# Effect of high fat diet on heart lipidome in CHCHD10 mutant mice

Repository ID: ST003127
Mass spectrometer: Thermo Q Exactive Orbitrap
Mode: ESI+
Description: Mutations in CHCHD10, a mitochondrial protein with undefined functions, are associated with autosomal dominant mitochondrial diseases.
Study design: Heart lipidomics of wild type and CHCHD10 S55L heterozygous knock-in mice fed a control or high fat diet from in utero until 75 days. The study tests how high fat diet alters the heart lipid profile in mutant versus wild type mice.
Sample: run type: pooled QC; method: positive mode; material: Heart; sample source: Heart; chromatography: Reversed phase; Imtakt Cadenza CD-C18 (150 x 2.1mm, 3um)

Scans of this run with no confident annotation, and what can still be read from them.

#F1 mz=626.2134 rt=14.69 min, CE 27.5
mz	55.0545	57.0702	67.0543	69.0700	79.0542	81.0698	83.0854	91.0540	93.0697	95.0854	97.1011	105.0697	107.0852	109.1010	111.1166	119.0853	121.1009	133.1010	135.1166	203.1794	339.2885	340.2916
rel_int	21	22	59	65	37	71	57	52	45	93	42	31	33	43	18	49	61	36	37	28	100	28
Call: By mass alone: 135.1166 C10H15+, 133.1010 C10H13+, 121.1009 C9H13+, 119.0853 C9H11+, 111.1166 C8H15+, 109.1010 C8H13+, 107.0852 C8H11+, 105.0697 C8H9+, 97.1011 C7H13+, 95.0854 C7H11+, 93.0697 C7H9+, 91.0540 C7H7+, 83.0854 C6H11+, 81.0698 C6H9+, 79.0542 C6H7+, 69.0700 C5H9+, 67.0543 C5H7+, 57.0702 C4H9+, 55.0545 C4H7+. Possible markers: 91.0540 (benzyl or tropylium). The spectrum may be mixed.

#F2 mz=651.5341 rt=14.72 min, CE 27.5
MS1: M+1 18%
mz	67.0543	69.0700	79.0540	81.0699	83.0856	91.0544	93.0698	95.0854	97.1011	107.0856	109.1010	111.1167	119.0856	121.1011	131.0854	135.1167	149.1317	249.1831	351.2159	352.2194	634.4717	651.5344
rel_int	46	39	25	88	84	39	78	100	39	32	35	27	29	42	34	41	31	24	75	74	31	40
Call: By mass alone: 149.1317 C11H17+, 135.1167 C10H15+, 131.0854 C10H11+, 121.1011 C9H13+, 119.0856 C9H11+, 111.1167 C8H15+, 109.1010 C8H13+, 107.0856 C8H11+, 97.1011 C7H13+, 95.0854 C7H11+, 93.0698 C7H9+, 91.0544 C7H7+, 83.0856 C6H11+, 81.0699 C6H9+, 79.0540 C6H7+, 69.0700 C5H9+, 67.0543 C5H7+. Possible markers: 91.0544 (benzyl or tropylium).

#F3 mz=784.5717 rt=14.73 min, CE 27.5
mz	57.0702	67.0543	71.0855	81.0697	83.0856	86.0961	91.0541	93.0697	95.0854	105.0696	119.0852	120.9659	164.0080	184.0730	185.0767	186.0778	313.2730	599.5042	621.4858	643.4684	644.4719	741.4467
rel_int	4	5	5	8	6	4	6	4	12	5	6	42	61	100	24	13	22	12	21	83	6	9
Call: By mass alone: 119.0852 C9H11+, 95.0854 C7H11+, 91.0541 C7H7+, 83.0856 C6H11+, 81.0697 C6H9+, 67.0543 C5H7+. The spectrum may be mixed.

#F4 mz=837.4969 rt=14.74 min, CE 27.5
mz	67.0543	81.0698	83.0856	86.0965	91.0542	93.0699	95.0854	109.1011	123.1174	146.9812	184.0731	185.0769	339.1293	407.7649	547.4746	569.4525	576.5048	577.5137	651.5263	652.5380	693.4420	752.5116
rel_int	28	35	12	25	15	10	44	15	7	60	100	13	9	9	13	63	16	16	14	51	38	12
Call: By mass alone: 109.1011 C8H13+, 95.0854 C7H11+, 93.0699 C7H9+, 91.0542 C7H7+, 86.0965 C5H12N+, 83.0856 C6H11+, 81.0698 C6H9+, 67.0543 C5H7+.

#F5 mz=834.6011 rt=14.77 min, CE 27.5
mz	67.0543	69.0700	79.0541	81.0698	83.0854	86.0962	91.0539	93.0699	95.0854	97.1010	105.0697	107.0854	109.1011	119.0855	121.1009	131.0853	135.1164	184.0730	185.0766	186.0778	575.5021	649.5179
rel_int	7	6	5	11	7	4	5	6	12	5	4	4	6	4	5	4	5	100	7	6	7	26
ann	C5H7+	C5H9+	C6H7+	C6H9+	C6H11+	C5H12N+	C7H7+	C7H9+	C7H11+	C7H13+	C8H9+	C8H11+	C8H13+	C9H11+	C9H13+	C10H11+	C10H15+	-	-	-	C37H67O4+	-
Call: A weak lead: PC 40:6, C48H84NO8P, [M+H]+. Confidence 0.58. The spectrum may be mixed.

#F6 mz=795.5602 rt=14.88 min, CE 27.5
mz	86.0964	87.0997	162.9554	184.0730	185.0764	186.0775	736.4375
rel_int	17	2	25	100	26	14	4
ann	C5H12N+	-	-	-	-	-	-
Call: Best ion formula, uncertain: C42H81N2NaO8P+. Another ion of the same compound would help confirm this. Confidence 0.89. The spectrum may be mixed.

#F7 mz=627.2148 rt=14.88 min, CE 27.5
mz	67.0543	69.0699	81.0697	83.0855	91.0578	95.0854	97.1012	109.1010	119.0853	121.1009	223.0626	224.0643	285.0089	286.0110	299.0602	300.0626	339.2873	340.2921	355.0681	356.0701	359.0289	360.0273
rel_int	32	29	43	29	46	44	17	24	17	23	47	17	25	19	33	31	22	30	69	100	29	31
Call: By mass alone: 121.1009 C9H13+, 119.0853 C9H11+, 109.1010 C8H13+, 97.1012 C7H13+, 95.0854 C7H11+, 83.0855 C6H11+, 81.0697 C6H9+, 69.0699 C5H9+, 67.0543 C5H7+. The spectrum may be mixed.

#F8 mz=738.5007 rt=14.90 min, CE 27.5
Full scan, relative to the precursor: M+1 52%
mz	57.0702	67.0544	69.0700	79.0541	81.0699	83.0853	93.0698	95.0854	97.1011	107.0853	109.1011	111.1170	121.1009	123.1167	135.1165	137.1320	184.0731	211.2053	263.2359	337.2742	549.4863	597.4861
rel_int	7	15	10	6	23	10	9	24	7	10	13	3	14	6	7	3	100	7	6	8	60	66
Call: By mass alone: 135.1165 C10H15+, 123.1167 C9H15+, 121.1009 C9H13+, 109.1011 C8H13+, 107.0853 C8H11+, 97.1011 C7H13+, 95.0854 C7H11+, 93.0698 C7H9+, 83.0853 C6H11+, 81.0699 C6H9+, 79.0541 C6H7+, 69.0700 C5H9+, 67.0544 C5H7+, 57.0702 C4H9+.
